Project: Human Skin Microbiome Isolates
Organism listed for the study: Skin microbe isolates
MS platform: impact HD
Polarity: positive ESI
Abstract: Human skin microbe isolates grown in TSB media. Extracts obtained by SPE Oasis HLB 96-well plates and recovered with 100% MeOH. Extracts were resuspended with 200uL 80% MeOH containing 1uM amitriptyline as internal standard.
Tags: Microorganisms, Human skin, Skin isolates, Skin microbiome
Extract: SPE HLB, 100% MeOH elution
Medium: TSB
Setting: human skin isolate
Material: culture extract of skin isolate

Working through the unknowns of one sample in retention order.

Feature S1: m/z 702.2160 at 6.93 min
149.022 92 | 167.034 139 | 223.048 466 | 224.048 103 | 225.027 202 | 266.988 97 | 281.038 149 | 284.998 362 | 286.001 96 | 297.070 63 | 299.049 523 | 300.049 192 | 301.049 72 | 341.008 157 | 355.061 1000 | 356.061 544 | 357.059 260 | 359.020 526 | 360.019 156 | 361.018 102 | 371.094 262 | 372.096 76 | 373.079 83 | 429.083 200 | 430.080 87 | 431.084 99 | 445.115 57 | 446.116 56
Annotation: Formula candidates: C33H40N3O10S2+, score 0.14.

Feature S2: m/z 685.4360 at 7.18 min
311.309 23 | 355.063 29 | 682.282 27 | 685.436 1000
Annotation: Ion formula probably C37H67O7P2+. A better scan would help confirm this.

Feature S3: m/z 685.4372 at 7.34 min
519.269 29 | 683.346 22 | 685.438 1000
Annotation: Ion formula probably C37H67O7P2+. A better scan would help confirm this.

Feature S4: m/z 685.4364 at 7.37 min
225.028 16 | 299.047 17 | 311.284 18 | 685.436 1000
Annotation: Ion formula probably C37H67O7P2+. A better scan would help confirm this.

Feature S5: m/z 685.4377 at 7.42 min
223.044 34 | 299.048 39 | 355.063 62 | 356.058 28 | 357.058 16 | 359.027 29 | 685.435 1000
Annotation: Ion formula probably C37H67O7P2+. A better scan would help confirm this.

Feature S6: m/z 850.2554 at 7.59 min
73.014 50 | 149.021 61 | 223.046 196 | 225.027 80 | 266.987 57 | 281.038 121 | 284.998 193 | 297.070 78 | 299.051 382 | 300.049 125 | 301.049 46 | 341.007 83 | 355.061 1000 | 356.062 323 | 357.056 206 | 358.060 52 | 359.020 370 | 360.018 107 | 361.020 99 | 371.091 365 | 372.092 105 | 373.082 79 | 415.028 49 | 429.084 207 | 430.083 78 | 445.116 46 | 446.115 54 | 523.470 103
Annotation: Ion formula probably C42H44NO18+. This ion alone may not settle the call.

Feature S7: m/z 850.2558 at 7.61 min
149.021 46 | 167.036 54 | 223.046 248 | 225.027 65 | 239.080 55 | 266.988 57 | 281.037 94 | 284.997 205 <C6H7NO12+•> | 285.997 43 | 297.071 94 | 299.051 349 | 300.050 78 <C15H10NO6+> | 301.047 46 | 341.007 80 | 355.060 1000 | 356.063 341 | 357.058 207 | 359.020 343 | 360.022 97 | 361.019 49 <C16H9O10+> | 371.093 268 | 372.093 108 <C15H18NO10+> | 373.084 72 | 415.032 50 | 429.081 256 <C21H17O10+> | 430.084 90 | 431.082 50 <C17H19O13+> | 445.115 74
Annotation: Ion formula probably C42H44NO18+. This ion alone may not settle the call. Confidence 0.82.

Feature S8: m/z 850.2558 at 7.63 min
73.014 51 | 149.021 68 | 167.035 76 <C8H7O4+> | 223.048 195 <C10H9NO5+•> | 225.026 78 | 239.079 47 | 266.985 60 | 281.038 86 | 284.998 196 | 286.000 52 | 297.071 47 | 299.051 314 | 300.052 95 | 301.048 68 | 341.008 91 | 355.061 1000 | 356.061 393 <C14H14NO10+> | 357.059 187 <C18H13O8+> | 359.019 380 | 360.019 111 <C12H10NO12+> | 361.021 58 | 371.092 328 <C23H15O5+> | 372.094 79 | 373.086 69 | 429.082 242 <C21H17O10+> | 430.084 99 | 431.080 64 | 445.114 69 <C22H21O10+>
Annotation: Ion formula probably C42H44NO18+. This ion alone may not settle the call. Confidence 0.78.

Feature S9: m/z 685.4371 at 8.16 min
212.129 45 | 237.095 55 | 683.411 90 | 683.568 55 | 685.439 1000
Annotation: The ion is C42H63NaO4P+. This ion alone may not settle the call.

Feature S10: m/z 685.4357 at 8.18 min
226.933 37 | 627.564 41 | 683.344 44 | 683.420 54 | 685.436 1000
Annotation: The ion is C42H63NaO4P+. This ion alone may not settle the call.

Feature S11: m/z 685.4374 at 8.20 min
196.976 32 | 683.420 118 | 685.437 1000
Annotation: The ion is C42H63NaO4P+. This ion alone may not settle the call.

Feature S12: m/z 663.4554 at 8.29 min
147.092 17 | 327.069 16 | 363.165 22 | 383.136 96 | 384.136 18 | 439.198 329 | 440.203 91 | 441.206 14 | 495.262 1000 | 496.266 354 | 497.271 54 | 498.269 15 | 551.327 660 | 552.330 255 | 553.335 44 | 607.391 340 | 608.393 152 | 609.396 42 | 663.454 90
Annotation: The ion is C42H64O4P+. A better scan would help confirm this.

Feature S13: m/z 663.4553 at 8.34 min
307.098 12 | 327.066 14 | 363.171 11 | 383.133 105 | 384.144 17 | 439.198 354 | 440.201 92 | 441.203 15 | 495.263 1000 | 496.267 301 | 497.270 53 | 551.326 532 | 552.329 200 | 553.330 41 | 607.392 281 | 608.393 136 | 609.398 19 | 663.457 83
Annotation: The ion is C42H64O4P+. A better scan would help confirm this.

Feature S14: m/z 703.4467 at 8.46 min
383.142 35 | 439.201 174 <C24H33NaO4P+> | 495.262 1000 <C28H41NaO4P+> | 496.265 94 | 551.327 825 | 552.335 88 | 563.454 30 | 607.391 748 <C38H56O4P+ (loss of C4H9NaO)> | 608.397 91 | 663.458 516 | 664.463 67 | 701.422 137
Annotation: Ion formula probably C42H65NaO5P+. Confidence 0.87.

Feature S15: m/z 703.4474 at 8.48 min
223.052 28 | 383.134 49 | 439.194 145 | 495.261 921 | 496.266 106 | 551.325 1000 <C32H49NaO4P+> | 552.325 77 | 607.391 969 | 608.400 48 | 663.454 445 <C42H64O4P+ (loss of HNaO)> | 664.462 39 | 701.417 167
Annotation: Ion formula probably C42H65NaO5P+. Confidence 0.87.

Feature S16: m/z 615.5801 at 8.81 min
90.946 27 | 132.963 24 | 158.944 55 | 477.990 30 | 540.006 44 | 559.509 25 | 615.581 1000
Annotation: Reads as inorganic or metal-containing ion. Confidence 0.80.

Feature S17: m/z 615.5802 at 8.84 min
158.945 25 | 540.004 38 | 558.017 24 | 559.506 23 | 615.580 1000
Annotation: Ion formula probably C38H76N2NaO2+. A better scan would help confirm this.

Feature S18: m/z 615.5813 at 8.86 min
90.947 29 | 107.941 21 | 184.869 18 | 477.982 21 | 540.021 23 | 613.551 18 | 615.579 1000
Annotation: Reads as inorganic or metal-containing ion. Confidence 0.65.

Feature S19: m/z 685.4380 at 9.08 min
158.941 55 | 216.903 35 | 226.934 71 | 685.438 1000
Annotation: Ion formula probably C42H63NaO4P+. This ion alone may not settle the call.
